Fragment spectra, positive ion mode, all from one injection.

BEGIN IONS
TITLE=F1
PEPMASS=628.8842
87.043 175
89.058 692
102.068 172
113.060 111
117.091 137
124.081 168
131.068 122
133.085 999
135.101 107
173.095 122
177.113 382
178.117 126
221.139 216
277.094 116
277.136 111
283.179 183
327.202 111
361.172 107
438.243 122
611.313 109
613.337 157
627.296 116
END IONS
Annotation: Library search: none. Formula: undetermined. Fragments with one fitting formula: 135.101 C6H15O3+, 113.060 C6H9O2+, 87.043 C4H7O2+. tR 4.4 min.

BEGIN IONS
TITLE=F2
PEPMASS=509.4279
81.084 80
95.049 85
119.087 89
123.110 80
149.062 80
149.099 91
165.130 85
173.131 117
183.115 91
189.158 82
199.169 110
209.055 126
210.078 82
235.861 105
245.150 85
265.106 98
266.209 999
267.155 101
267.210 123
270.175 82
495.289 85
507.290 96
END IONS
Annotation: Ion formula probably C28H58N2NaO4+. Another ion of the same compound would help confirm this. (p = 0.82). tR 5.3 min.

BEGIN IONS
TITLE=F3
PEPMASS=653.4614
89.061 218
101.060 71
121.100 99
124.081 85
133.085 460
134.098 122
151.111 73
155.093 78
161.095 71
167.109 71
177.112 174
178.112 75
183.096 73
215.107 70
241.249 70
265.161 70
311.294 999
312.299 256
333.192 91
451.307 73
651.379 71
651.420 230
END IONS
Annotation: Main product ions: 451.307 C26H43O6+, 333.192 C16H29O7+, 311.294 C20H39O2+, 151.111 C10H15O+. Ion formula probably C37H65O9+. (p = 0.85). tR 7.0 min.
Structure candidates for C37H64O9 [M+H]+, most likely first: 0.14 CCCCCCCCCCCCCCCCCC(=O)OCCOCCOCCOCCOCCOCCOc1ccc(C=O)cc1; 0.03 CCCCCCCCCCCCCCCCCC(=O)OCCOCCOCCOCCOCCOCCOC(=O)c1ccccc1; 0.83 none of these

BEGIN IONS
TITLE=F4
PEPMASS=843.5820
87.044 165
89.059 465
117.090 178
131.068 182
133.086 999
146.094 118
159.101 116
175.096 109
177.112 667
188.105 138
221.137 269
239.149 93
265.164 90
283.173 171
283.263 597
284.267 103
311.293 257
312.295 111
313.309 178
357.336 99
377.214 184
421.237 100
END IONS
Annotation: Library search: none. Formula: undetermined. Fragments with one fitting formula: 89.059 C4H9O2+, 87.044 C4H7O2+. Commonly read as 89.059 (polyethylene glycol unit), though other structures fit. tR 7.4 min.

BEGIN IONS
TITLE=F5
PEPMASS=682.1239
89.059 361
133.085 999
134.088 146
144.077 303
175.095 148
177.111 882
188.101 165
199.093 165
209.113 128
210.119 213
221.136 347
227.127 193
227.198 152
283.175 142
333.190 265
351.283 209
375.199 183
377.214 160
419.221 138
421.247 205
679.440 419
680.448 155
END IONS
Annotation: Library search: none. Formula: undetermined. Fragments with one fitting formula: 144.077 C5H10N3O2+, 89.059 C4H9O2+. Commonly read as 89.059 (polyethylene glycol unit), though other structures fit. tR 7.8 min.

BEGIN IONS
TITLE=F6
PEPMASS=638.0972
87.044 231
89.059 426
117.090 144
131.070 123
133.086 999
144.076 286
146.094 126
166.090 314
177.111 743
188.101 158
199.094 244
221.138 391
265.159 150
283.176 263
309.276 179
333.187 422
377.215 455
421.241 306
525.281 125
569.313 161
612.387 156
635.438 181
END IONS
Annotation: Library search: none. Formula: undetermined. Fragments with one fitting formula: 144.076 C5H10N3O2+, 89.059 C4H9O2+, 87.044 C4H7O2+. Commonly read as 89.059 (polyethylene glycol unit), though other structures fit. tR 7.9 min.

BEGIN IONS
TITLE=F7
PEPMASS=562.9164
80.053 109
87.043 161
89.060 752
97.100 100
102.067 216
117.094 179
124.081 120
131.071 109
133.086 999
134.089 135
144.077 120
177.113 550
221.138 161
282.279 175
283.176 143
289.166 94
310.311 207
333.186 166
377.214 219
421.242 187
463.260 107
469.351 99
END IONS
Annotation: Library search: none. Formula: undetermined. Fragments with one fitting formula: 144.077 C5H10N3O2+, 131.071 C6H11O3+, 89.060 C4H9O2+, 87.043 C4H7O2+. Commonly read as 89.060 (polyethylene glycol unit), though other structures fit. tR 8.2 min.

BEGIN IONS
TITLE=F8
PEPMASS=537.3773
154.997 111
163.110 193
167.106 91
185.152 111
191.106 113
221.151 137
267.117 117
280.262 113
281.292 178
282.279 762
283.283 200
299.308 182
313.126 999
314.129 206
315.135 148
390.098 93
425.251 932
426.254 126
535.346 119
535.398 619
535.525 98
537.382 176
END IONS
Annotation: Main product ions: 425.251 C21H38NaO7+, 313.126 C13H22NaO7+, 221.151 C12H22NaO2+, 163.110 C9H16NaO+. C29H54NaO7+; most likely C29H54O7 as [M+Na]+. No structure assigned. tR 8.8 min.

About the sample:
Species: Homo sapiens
Instrument: maXis
Study design: Skin swab metabolomics from transplant recipients on immunosuppressant therapy. Swabs were taken from face, hand and axilla at two visits (clinic ). The design supports comparing body sites within the same subjects.
Preparation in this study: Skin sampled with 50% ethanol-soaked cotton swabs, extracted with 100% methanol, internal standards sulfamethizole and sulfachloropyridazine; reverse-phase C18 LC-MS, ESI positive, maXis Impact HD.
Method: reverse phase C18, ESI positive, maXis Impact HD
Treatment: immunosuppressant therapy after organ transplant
Clinical group: transplant recipients, chronic illness
Extract: methanol 100%
Time: clinic visit
Material: hand skin swab
Side: Right
Study: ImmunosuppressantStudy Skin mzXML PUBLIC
